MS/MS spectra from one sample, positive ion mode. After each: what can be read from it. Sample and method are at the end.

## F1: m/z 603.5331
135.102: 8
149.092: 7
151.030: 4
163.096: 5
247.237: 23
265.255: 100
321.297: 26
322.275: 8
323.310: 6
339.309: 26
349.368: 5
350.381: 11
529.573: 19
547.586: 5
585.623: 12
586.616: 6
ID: Best ion formula, uncertain: C39H71O4+. RT = 70.5 min

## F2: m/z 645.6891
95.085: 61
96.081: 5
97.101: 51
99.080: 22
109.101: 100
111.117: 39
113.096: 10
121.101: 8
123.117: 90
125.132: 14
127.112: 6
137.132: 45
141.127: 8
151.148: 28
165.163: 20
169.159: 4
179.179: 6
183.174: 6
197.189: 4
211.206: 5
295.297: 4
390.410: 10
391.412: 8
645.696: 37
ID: Best ion formula, uncertain: C45H89O+. Estimated probability 0.56. RT = 70.5 min.
Peak formulas, by exact mass: m/z 95.085 C7H11+ | m/z 97.101 C7H13+ | m/z 99.080 C6H11O+ | m/z 109.101 C8H13+ | m/z 111.117 C8H15+ | m/z 113.096 C7H13O+ | m/z 121.101 C9H13+ | m/z 123.117 C9H15+ | m/z 125.132 C9H17+ | m/z 127.112 C8H15O+ | m/z 137.132 C10H17+ | m/z 141.127 C9H17O+ | m/z 151.148 C11H19+ | m/z 165.163 C12H21+ | m/z 169.159 C11H21O+ | m/z 179.179 C13H23+ | m/z 183.174 C12H23O+ | m/z 197.189 C13H25O+ | m/z 211.206 C14H27O+ | m/z 645.696 precursor

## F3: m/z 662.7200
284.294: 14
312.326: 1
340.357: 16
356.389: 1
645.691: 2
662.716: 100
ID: Best ion formula, uncertain: C45H92NO+. Estimated probability 0.67. RT = 70.6 min.
Possible structures for C45H91NO [M+H]+ (probability): 17% CCCCCCCCCCCCCCCCCCCCCCCNC(=O)CCCCCCCCCCCCCCCCCCCCC (in silico) | 83% not listed
Peak formulas, by exact mass: m/z 284.294 C18H38NO+ | m/z 312.326 C20H42NO+ | m/z 340.357 C22H46NO+ | m/z 356.389 C23H50NO+ | m/z 645.691 C45H89O+ | m/z 662.716 precursor

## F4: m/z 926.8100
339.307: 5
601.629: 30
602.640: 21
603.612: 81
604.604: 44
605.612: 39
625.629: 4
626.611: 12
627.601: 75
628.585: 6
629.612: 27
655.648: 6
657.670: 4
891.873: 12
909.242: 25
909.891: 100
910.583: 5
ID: Composition C59H108NO6+; not identified further. This scan alone may not settle the call. RT = 70.6 min

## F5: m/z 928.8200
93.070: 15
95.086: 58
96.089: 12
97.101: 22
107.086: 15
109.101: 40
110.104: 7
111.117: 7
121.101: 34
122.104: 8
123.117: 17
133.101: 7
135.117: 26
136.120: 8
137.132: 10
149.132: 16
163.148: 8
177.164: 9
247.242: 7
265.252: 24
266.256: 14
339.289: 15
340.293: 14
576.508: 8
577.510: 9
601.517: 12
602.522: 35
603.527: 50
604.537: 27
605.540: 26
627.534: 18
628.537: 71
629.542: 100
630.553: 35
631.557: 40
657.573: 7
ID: Small ions: 163.148 C12H19+, 149.132 C11H17+, 137.132 C10H17+, 135.117 C10H15+, 133.101 C10H13+, 123.117 C9H15+, 121.101 C9H13+, 111.117 C8H15+, 109.101 C8H13+, 107.086 C8H11+, 97.101 C7H13+, 95.086 C7H11+, 93.070 C7H9+. RT = 70.7 min

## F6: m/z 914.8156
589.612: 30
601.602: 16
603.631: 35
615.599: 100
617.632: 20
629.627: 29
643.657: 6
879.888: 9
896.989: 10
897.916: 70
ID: Best ion formula, uncertain: C58H108NO6+. This scan alone may not settle the call. RT = 70.9 min

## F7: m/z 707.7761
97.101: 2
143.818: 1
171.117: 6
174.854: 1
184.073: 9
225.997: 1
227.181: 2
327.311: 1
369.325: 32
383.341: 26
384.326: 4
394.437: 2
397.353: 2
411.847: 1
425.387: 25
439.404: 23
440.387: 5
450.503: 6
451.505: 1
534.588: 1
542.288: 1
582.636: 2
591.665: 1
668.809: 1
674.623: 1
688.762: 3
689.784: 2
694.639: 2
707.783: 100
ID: Small ions: 171.117 C13H15+, 97.101 C7H13+. RT = 71.0 min

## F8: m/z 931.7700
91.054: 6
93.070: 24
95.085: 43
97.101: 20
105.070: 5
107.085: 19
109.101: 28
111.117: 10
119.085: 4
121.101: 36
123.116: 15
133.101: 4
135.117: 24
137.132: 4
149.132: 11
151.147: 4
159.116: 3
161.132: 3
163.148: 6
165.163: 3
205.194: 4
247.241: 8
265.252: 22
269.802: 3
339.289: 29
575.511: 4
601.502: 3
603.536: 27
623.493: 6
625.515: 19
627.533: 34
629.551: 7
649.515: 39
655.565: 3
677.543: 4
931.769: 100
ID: Best ion formula, uncertain: C59H104NaO6+. Likely class: Glycerolipids. Estimated probability 0.63. RT = 71.0 min.
Peak formulas, by exact mass: m/z 91.054 C7H7+ | m/z 93.070 C7H9+ | m/z 95.085 C7H11+ | m/z 97.101 C7H13+ | m/z 105.070 C8H9+ | m/z 107.085 C8H11+ | m/z 109.101 C8H13+ | m/z 111.117 C8H15+ | m/z 119.085 C9H11+ | m/z 121.101 C9H13+ | m/z 123.116 C9H15+ | m/z 133.101 C10H13+ | m/z 135.117 C10H15+ | m/z 137.132 C10H17+ | m/z 149.132 C11H17+ | m/z 151.147 C11H19+ | m/z 159.116 C12H15+ | m/z 161.132 C12H17+ | m/z 163.148 C12H19+ | m/z 205.194 C15H25+ | m/z 247.241 C18H31+ | m/z 265.252 C18H33O+ | m/z 339.289 C21H39O3+ | m/z 603.536 C39H71O4+ | m/z 629.551 C41H73O4+ | m/z 931.769 precursor

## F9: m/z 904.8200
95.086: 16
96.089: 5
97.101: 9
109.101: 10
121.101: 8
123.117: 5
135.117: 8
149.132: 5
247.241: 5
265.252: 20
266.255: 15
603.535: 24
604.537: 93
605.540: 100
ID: Best ion formula, uncertain: C57H108NO6+. Likely class: Glycerolipids. The selected precursor is its M+2 isotope peak. Estimated probability 0.84. RT = 71.0 min

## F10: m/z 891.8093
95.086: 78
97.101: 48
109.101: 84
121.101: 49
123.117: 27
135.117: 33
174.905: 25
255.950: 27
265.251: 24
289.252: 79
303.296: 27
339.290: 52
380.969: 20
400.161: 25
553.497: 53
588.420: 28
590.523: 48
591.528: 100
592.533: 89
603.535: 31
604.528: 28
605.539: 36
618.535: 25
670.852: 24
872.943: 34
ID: Best ion formula, uncertain: C55H107N2O6+. Estimated probability 0.60. RT = 71.1 min.
Peak formulas, by exact mass: m/z 95.086 C7H11+ | m/z 97.101 C7H13+ | m/z 109.101 C8H13+ | m/z 121.101 C9H13+ | m/z 123.117 C9H15+ | m/z 135.117 C10H15+ | m/z 265.251 C18H33O+ | m/z 289.252 C20H33O+ | m/z 339.290 C21H39O3+ | m/z 591.528 C33H71N2O6+ | m/z 603.535 C39H71O4+ | m/z 604.528 C38H70NO4+ | m/z 605.539 C38H71NO4+• | m/z 618.535 C38H70N2O4+•

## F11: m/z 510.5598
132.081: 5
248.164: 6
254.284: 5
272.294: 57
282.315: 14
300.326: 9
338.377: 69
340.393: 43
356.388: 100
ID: Likely formula C34H72NO ([M]+, ion C34H72NO+). Estimated probability 0.76. RT = 71.2 min.
Possible structures for C34H72NO [M]+ (probability): 14% CCCCCCCCCCCCCCCCC[N+](CCO)(CCCC)CCCCCCCCCCC (in silico) | 86% not listed
Peak formulas, by exact mass: m/z 254.284 C17H36N+ | m/z 272.294 C17H38NO+ | m/z 282.315 C19H40N+ | m/z 300.326 C19H42NO+ | m/z 338.377 C23H48N+ | m/z 340.393 C23H50N+ | m/z 356.388 C23H50NO+

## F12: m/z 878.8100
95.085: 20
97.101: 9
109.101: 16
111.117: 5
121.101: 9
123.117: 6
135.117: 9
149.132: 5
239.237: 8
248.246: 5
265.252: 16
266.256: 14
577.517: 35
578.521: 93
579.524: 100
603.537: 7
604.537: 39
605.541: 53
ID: Best ion formula, uncertain: C55H106NO6+. The selected precursor is its M+2 isotope peak. RT = 71.2 min

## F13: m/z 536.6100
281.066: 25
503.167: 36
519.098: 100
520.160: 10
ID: Best ion formula, uncertain: C37H78N+. This scan alone may not settle the call. RT = 71.3 min

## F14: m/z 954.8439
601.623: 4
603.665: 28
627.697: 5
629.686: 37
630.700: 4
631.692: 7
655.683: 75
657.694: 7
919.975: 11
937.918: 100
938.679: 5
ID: Composition C61H112NO6+; not identified further. This scan alone may not settle the call. RT = 71.3 min

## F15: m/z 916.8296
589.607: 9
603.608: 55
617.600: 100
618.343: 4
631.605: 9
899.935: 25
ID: Best ion formula, uncertain: C58H110NO6+. RT = 71.4 min

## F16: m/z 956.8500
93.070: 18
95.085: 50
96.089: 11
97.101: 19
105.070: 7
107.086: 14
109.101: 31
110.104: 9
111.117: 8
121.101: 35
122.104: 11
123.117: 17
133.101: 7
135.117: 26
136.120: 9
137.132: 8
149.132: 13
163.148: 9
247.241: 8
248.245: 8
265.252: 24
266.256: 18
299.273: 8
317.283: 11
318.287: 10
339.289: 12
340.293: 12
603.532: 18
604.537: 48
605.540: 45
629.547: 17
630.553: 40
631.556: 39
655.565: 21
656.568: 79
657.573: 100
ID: Small ions: 163.148 C12H19+, 149.132 C11H17+, 137.132 C10H17+, 135.117 C10H15+, 133.101 C10H13+, 123.117 C9H15+, 121.101 C9H13+, 111.117 C8H15+, 109.101 C8H13+, 107.086 C8H11+, 105.070 C8H9+, 97.101 C7H13+, 95.085 C7H11+, 93.070 C7H9+. RT = 71.5 min

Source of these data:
Organism or sample type: Homo sapiens
Acquired on: LTQ Orbitrap Velos
Sample metadata: method: lipidomics, positive mode, LC-MS/MS, LTQ Orbitrap Velos; time: 48 h; extract: MPLEx chloroform/methanol, lipid phase; material: primary human airway epithelial cells; treatment: mock infection
Study: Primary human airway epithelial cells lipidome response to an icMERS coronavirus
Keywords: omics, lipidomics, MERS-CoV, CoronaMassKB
